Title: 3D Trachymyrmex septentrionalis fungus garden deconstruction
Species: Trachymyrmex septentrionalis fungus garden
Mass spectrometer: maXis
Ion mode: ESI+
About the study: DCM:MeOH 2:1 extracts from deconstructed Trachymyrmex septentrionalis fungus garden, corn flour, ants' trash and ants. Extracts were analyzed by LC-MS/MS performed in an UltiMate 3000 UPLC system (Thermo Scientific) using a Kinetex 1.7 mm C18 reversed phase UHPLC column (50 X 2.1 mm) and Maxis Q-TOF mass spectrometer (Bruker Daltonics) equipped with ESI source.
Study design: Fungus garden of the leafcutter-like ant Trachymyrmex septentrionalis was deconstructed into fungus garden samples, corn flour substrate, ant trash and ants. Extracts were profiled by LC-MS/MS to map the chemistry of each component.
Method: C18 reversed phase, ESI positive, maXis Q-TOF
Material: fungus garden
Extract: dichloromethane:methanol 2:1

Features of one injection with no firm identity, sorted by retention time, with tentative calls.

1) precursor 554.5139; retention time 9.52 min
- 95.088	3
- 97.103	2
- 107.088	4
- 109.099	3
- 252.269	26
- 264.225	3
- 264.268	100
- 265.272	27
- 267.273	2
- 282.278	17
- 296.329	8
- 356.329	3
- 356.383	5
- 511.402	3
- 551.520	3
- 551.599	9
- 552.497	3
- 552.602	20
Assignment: Tentative formulas, best first: C34H68NO4+ (score 0.59, explains 40%). Under C34H68NO4+: assigned ions: 282.278 C18H36NO+, 264.268 C18H34N+, 252.269 C17H34N+.

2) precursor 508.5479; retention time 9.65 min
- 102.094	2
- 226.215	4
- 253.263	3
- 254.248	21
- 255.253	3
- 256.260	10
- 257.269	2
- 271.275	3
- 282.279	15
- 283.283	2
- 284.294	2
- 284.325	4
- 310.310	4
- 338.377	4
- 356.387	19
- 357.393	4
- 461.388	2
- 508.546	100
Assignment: The ion is C34H70NO+. This scan alone may not settle the call.

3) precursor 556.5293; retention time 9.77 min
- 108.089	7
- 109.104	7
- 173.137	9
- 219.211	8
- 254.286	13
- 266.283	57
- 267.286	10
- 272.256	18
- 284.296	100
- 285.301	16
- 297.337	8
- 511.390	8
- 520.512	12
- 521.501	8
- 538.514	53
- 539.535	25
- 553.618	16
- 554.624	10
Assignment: Ion C34H70NO4+, likely [M+H]+ of C34H69NO4; structure open.

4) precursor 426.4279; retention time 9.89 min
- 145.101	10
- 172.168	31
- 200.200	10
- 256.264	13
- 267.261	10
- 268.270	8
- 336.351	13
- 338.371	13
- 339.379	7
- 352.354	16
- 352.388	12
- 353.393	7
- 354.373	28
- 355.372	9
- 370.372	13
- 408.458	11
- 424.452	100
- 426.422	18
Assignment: Tentative composition C27H56NO2+. This scan alone may not settle the call.

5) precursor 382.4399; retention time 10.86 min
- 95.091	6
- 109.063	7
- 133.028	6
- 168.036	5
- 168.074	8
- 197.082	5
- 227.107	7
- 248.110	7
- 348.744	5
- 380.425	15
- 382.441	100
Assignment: Tentative composition C26H56N+.

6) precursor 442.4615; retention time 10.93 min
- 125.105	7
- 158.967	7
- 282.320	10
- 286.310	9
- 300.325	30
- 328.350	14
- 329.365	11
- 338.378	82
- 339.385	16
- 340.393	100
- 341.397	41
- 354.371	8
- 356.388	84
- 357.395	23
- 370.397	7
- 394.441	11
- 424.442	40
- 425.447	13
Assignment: Tentative formulas, best first: C28H60NO2+ (score 0.51, explains 45%). If right, neutral C28H59NO2, [M+H]+. Under C28H60NO2+: fragments: 394.441 C27H56N+, 356.388 C23H50NO+, 340.393 C23H50N+, 338.378 C23H48N+, 286.310 C18H40NO+.
